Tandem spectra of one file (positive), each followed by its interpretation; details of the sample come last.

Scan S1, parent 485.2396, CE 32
(81.0697;280) "C6H9+"
(84.0809;324) "C5H10N+"
(91.0546;156) "C7H7+"
(110.0714;896) "C5H8N3+"
(143.0864;154) "C11H11+"
(145.1032;152)
(152.0569;957)
(153.0389;1000) "C4H9O6+"
(171.0816;206) "C12H11O+"
(178.0704;430) "C6H12NO5+"
(201.1248;165)
(213.1272;207) "C15H17O+"
(279.1747;243) "C20H23O+"
(297.1834;640) "C18H23N3O+•"
(315.1956;772) "C20H27O3+"
(333.2044;151) "C18H27N3O3+•"
(449.2296;150)
(467.2461;317)
(475.7962;213)
(476.2992;190)
(476.8016;342)
(481.3248;223)
ID: Best ion formula, uncertain: C25H33N4O6+. This ion alone may not settle the call. (p = 0.75). tR 530 s.

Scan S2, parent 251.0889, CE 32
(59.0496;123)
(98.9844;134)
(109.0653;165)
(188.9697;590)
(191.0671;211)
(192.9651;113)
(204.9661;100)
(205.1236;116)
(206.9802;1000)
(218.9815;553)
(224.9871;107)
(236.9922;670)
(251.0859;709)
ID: Losses from the precursor: C2H4O2 to 191.0671. By mass alone: 109.0653 C7H9O+, 59.0496 C3H7O+. tR 526 s.

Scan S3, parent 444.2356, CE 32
(70.0651;17) "C4H8N+"
(84.0812;24) "C5H10N+"
(110.0708;14)
(129.1019;18)
(382.2342;20) "C22H33NNaO3+ (loss of CH2O3)"
(400.2462;81) "C22H35NNaO4+ (loss of CO2)"
(408.2162;14)
(426.2247;360) "C23H33NNaO5+ (loss of H2O)"
(444.2354;1000) "C23H35NNaO6+ (precursor)"
ID: Best ion formula, uncertain: C23H35NNaO6+. (p = 0.54). tR 529 s.

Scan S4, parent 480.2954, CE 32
(72.0807;16) "C4H10N+"
(81.0700;14) "C6H9+"
(84.0442;23) "C4H6NO+"
(84.0807;22) "C5H10N+"
(86.0961;17) "C5H12N+"
(110.0714;21)
(120.0647;12) "C4H10NO3+"
(120.0814;13) "C8H10N+"
(130.0497;17) "C5H8NO3+"
(162.1272;14) "C11H16N+"
(176.1438;18) "C12H18N+"
(186.1245;17)
(208.1333;27) "C12H18NO2+"
(222.1493;83) "C13H20NO2+"
(232.1318;13)
(234.1492;18) "C14H20NO2+"
(288.1967;19) "C18H26NO2+"
(334.2001;13)
(416.2814;12) "C25H38NO4+ (loss of CH2O2 + H2O)"
(434.2898;63) "C25H40NO5+ (loss of CH2O2)"
(462.2852;49) "C26H40NO6+ (loss of H2O)"
(480.2960;1000) "C26H42NO7+ (precursor)"
ID: Best ion formula, uncertain: C26H42NO7+. (p = 0.58). tR 527 s.

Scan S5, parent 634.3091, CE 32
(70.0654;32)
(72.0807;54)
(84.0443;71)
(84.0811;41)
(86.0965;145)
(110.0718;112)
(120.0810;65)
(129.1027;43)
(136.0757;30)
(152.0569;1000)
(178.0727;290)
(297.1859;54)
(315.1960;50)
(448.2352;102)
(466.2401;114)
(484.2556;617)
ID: By mass alone: 120.0810 C8H10N+, 110.0718 C5H8N3+, 86.0965 C5H12N+, 84.0443 C4H6NO+, 72.0807 C4H10N+. tR 530 s.

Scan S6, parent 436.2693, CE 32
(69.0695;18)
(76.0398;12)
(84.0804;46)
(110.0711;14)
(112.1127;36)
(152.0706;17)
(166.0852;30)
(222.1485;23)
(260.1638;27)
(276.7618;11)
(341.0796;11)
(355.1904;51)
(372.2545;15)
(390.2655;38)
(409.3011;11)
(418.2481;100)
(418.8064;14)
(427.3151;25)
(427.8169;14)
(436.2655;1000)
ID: Losses from the precursor: CH2O2 + H2O to 372.2545. By mass alone: 152.0706 C8H10NO2+, 112.1127 C7H14N+, 110.0711 C5H8N3+, 84.0804 C5H10N+, 76.0398 C2H6NO2+, 69.0695 C5H9+. Possible markers: 84.0804 (lysine or pipecolate immonium). tR 527 s.

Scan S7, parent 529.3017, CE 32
(110.0714;101) "C5H8N3+"
(146.0969;28)
(148.0763;43) "C9H10NO+"
(156.0766;81) "C6H10N3O2+"
(166.0870;38) "C9H12NO2+"
(185.0929;27)
(232.1330;40) "C14H18NO2+"
(328.2299;47)
(346.2357;111)
(356.2259;73)
(374.2328;890) "C22H32NO4+"
(392.2444;170) "C22H34NO5+"
(511.2855;54)
(529.3026;1000) "C28H41N4O6+ (precursor)"
ID: Best ion formula, uncertain: C28H41N4O6+. This ion alone may not settle the call. (p = 0.65). tR 529 s.

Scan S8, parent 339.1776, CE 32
(107.0491;13) "C7H7O+"
(155.0317;136) "C5H8NaO4+"
(303.1575;24)
(321.1674;241) "C16H26NaO5+ (loss of H2O)"
(339.1780;1000) "C16H28NaO6+ (precursor)"
ID: Best ion formula, uncertain: C16H28NaO6+. (p = 0.83). tR 527 s.

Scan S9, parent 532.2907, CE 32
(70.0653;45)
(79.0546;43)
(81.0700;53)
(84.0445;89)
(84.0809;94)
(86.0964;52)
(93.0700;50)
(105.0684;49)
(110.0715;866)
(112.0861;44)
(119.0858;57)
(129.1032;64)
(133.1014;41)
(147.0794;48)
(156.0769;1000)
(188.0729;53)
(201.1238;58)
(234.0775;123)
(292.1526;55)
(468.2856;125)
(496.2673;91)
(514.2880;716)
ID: Best ion formula, uncertain: C29H42NO8+. This ion alone may not settle the call. tR 526 s.

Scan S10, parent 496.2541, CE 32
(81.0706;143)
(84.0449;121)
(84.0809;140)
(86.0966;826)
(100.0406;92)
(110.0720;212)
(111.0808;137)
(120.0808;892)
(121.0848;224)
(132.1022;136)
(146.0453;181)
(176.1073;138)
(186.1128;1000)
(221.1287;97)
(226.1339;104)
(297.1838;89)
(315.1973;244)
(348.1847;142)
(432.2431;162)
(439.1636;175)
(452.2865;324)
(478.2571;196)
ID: By mass alone: 146.0453 C5H8NO4+, 132.1022 C6H14NO2+, 120.0808 C8H10N+, 111.0808 C7H11O+, 86.0966 C5H12N+, 84.0809 C5H10N+, 84.0449 C4H6NO+. Possible markers: 120.0808 (phenylalanine immonium), 86.0966 (leucine or isoleucine immonium). tR 526 s.

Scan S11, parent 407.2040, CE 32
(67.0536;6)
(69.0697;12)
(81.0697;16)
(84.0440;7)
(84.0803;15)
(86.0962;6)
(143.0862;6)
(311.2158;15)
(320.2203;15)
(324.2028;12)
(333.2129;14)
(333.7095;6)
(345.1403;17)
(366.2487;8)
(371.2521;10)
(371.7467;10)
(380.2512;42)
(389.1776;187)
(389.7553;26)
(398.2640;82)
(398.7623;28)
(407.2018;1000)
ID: By mass alone: 84.0803 C5H10N+, 81.0697 C6H9+, 69.0697 C5H9+. tR 529 s.

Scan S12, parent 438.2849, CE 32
(69.0703;16) "C5H9+"
(86.0962;17) "C5H12N+"
(106.0650;7) "C7H8N+"
(117.0699;9) "C9H9+"
(125.0964;7) "C8H13O+"
(131.0856;36) "C10H11+"
(133.1012;18) "C10H13+"
(159.0805;8) "C11H11O+"
(177.0909;14) "C11H13O2+"
(193.1116;8)
(194.1181;8) "C11H16NO2+"
(208.1336;22) "C12H18NO2+"
(216.1751;7) "C15H22N+"
(244.1704;9) "C16H22NO+"
(262.1807;50) "C16H24NO2+"
(308.1872;20)
(356.1859;25)
(374.2713;35)
(392.2794;82) "C23H38NO4+ (loss of CH2O2)"
(402.2430;8)
(420.2732;51)
(438.2854;1000) "C24H40NO6+ (precursor)"
ID: Likely formula C24H39NO6 ([M+H]+, ion C24H40NO6+). (p = 0.70). tR 527 s.

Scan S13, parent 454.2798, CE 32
(81.0698;51) "C6H9+"
(84.0444;110) "C4H6NO+"
(93.0696;47) "C7H9+"
(95.0855;34)
(102.0551;63) "C4H8NO2+"
(110.0712;37)
(121.1011;34)
(126.0552;64) "C6H8NO2+"
(130.0501;1000) "C5H8NO3+"
(135.1173;39)
(145.1009;31)
(146.0808;42) "C6H12NO3+"
(172.0612;174) "C7H10NO4+"
(263.1989;36)
(355.1893;38)
(436.2685;68) "C24H38NO6+ (loss of H2O)"
(454.2816;771) "C24H40NO7+ (precursor)"
ID: Best ion formula, uncertain: C24H40NO7+. (p = 0.76). tR 526 s.

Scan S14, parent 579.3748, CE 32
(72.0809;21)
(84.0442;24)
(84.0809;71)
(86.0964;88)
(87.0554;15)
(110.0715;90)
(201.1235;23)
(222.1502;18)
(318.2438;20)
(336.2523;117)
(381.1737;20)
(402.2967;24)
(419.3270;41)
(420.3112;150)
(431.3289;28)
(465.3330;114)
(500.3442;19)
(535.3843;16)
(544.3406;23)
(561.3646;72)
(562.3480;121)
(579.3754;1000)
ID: Losses from the precursor: NH3 to 562.3480, H2O to 561.3646, CO2 to 535.3843. Tentative formulas, best first: C30H51N4O7+ 0.85. The first would be C30H50N4O7 as [M+H]+. If C30H51N4O7+: assigned ions: 562.3480 C30H48N3O7+, 561.3646 C30H49N4O6+, 544.3406 C30H46N3O6+, 535.3843 C29H51N4O5+, 465.3330 C26H45N2O5+, 420.3112 C25H42NO4+, 419.3270 C25H43N2O3+, 402.2967 C20H40N3O5+, 318.2438 C20H32NO2+, 201.1235 C9H17N2O3+, 110.0715 C5H8N3+, 87.0554 C3H7N2O+, 86.0964 C5H12N+, 84.0809 C5H10N+, 84.0442 C4H6NO+, 72.0809 C4H10N+. tR 530 s.

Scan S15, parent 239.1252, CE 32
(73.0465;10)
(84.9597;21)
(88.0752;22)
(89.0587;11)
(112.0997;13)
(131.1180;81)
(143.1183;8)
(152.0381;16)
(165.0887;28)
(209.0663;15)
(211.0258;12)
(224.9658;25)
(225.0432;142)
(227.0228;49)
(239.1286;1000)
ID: Reads as siloxane background ion. (p = 0.95). tR 530 s.

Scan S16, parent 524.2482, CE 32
(70.0649;13) "C4H8N+"
(84.0442;10) "C4H6NO+"
(84.0808;13) "C5H10N+"
(86.0962;11) "C5H12N+"
(110.0709;25) "C5H8N3+"
(118.9697;6)
(129.1022;7) "C6H13N2O+"
(131.0519;14)
(131.0697;7) "C6H11O3+"
(136.0750;8) "C8H10NO+"
(174.0388;109) "C5H5N5NaO+"
(200.0608;12)
(355.1917;11)
(373.1978;113)
(506.2522;17)
(524.2480;1000) "C25H35N5NaO6+ (precursor)"
ID: Likely formula C25H35N5O6 ([M+Na]+, ion C25H35N5NaO6+). This ion alone may not settle the call. (p = 0.70). tR 526 s.

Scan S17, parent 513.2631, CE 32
(81.0700;123) "C6H9+"
(85.0107;101) "C4H5S+"
(85.0647;122) "C5H9O+"
(102.0370;455) "C4H8NS+"
(102.0547;382) "C4H8NO2+"
(131.0860;155) "C10H11+"
(143.0857;91) "C11H11+"
(145.0610;742) "C5H9N2O3+"
(145.0996;129)
(157.1008;125) "C12H13+"
(162.0224;128) "C5H8NO3S+"
(171.1176;114) "C13H15+"
(179.0488;190)
(188.0372;166) "C7H10NO3S+"
(197.1321;91) "C15H17+"
(205.0643;1000)
(281.1895;120)
(299.2006;353) "C20H27O2+"
(317.2109;271) "C20H29O3+"
(495.2522;306) "C25H39N2O6S+ (loss of H2O)"
(496.2383;97) "C25H38NO7S+ (loss of NH3)"
(513.2632;801) "C25H41N2O7S+ (precursor)"
ID: Best ion formula, uncertain: C25H41N2O7S+. (p = 0.63). tR 529 s.

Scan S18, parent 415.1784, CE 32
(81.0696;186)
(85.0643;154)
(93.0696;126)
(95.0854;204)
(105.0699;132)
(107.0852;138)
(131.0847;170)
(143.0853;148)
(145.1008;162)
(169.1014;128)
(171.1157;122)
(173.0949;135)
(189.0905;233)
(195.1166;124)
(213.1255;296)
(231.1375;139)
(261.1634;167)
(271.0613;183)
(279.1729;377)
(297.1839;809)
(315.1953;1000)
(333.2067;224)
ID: By mass alone: 169.1014 C13H13+, 145.1008 C11H13+, 143.0853 C11H11+, 107.0852 C8H11+, 105.0699 C8H9+, 95.0854 C7H11+, 93.0696 C7H9+, 81.0696 C6H9+. tR 526 s.

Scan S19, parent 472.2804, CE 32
(95.0605;74) "C5H7N2+"
(110.0713;124) "C5H8N3+"
(188.1184;327) "C11H14N3+"
(202.1338;286) "C12H16N3+"
(428.2910;1000) "C25H38N3O3+ (loss of CO2)"
(472.2808;387) "C26H38N3O5+ (precursor)"
ID: Best ion formula, uncertain: C26H38N3O5+. (p = 0.66). tR 528 s.

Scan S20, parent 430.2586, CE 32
(131.0857;13) "C10H11+"
(134.0968;9) "C9H12N+"
(160.1127;14) "C11H14N+"
(178.0864;22) "C10H12NO2+"
(179.0942;32) "C10H13NO2+•"
(192.1011;17) "C11H14NO2+"
(205.1101;66) "C12H15NO2+•"
(216.1020;26) "C13H14NO2+"
(217.1096;26) "C13H15NO2+•"
(218.1178;202) "C13H16NO2+"
(230.1173;70) "C14H16NO2+"
(231.1249;56) "C14H17NO2+•"
(232.1335;24) "C14H18NO2+"
(244.1333;71) "C15H18NO2+"
(245.1399;29)
(246.1505;11)
(258.1886;78)
(260.1694;28)
(303.1829;134) "C18H25NO3+•"
(304.1898;17)
(412.2477;24) "C25H34NO4+ (loss of H2O)"
(430.2590;1000) "C25H36NO5+ (precursor)"
ID: Best ion formula, uncertain: C25H36NO5+. (p = 0.76). tR 530 s.

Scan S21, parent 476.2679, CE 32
(81.0700;95) "C6H9+"
(84.0446;279) "C4H6NO+"
(84.0811;134) "C5H10N+"
(86.0964;1000) "C5H12N+"
(102.0554;126) "C4H8NO2+"
(105.0708;114) "C8H9+"
(110.0711;280)
(120.0804;208) "C8H10N+"
(131.0861;162) "C10H11+"
(132.1020;430) "C6H14NO2+"
(133.1017;95) "C10H13+"
(145.1022;181) "C11H13+"
(148.0430;118) "C5H10NO2S+"
(159.1174;90) "C12H15+"
(185.1321;104) "C14H17+"
(261.1859;154) "C17H25O2+"
(283.2064;257) "C20H27O+"
(301.2167;745) "C20H29O2+"
(319.2269;340) "C20H31O3+"
(432.2323;165)
(440.2416;117)
(458.2654;250)
ID: Best ion formula, uncertain: C23H42NO7S+. This ion alone may not settle the call. (p = 0.77). tR 527 s.

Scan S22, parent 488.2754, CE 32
(81.0699;19) "C6H9+"
(86.0965;67) "C5H12N+"
(95.0605;22) "C5H7N2+"
(110.0714;261) "C5H8N3+"
(112.0868;23) "C5H10N3+"
(120.0808;222) "C8H10N+"
(132.1027;25) "C6H14NO2+"
(137.0457;139)
(138.0482;30)
(156.0767;208) "C6H10N3O2+"
(185.0964;25) "C13H13O+"
(207.1134;29) "C11H15N2O2+"
(297.1839;23)
(298.1863;21)
(315.1955;29) "C20H27O3+"
(316.1975;48)
(334.2075;38)
(424.2558;19)
(442.2706;147) "C25H36N3O4+ (loss of CH2O2)"
(444.2862;27) "C25H38N3O4+ (loss of CO2)"
(470.2533;50)
(488.2749;1000) "C26H38N3O6+ (precursor)"
ID: Best ion formula, uncertain: C26H38N3O6+. This ion alone may not settle the call. (p = 0.63). tR 527 s.

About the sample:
Organism: Homo sapiens
Acquired on: Thermo Q Exactive HF-X Orbitrap
Preparation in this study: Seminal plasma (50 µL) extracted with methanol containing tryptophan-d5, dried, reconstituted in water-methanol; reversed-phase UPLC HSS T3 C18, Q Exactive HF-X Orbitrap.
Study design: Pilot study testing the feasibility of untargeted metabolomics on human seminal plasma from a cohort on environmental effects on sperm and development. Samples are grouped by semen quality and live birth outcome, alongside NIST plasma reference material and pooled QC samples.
Clinical group: low semen quality
Birth outcome: Not-live birth
Material: seminal plasma
Sample: seminal quality: LSQ
Data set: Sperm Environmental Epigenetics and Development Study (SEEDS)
